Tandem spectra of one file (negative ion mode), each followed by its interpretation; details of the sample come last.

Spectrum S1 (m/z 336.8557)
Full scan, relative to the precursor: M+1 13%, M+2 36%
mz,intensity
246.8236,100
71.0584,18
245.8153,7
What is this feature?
Likely inorganic or metal-containing ion. This scan alone may not settle the call. (p = 0.78). Observed at 2097 s. CE 21.5.

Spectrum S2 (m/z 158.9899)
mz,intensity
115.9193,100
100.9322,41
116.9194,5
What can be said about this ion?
Likely inorganic or metal-containing ion. (p = 0.80) The spectrum may be mixed. Observed at 2098 s. CE 21.5.

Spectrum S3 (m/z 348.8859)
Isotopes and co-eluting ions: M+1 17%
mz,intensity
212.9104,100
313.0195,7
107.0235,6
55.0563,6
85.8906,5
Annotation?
Likely inorganic or metal-containing ion. (p = 0.65). Observed at 2098 s. CE 21.5.

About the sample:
Organism: Solanum lycopersicum
Acquired on: Thermo Q Exactive Plus Orbitrap
Sample: method: C30 reversed phase, negative mode; material: roots; extract: isopropanol/chloroform/methanol lipid extraction; treatment: hypoxia (48 h waterlogging); strain: Moneymaker
Title: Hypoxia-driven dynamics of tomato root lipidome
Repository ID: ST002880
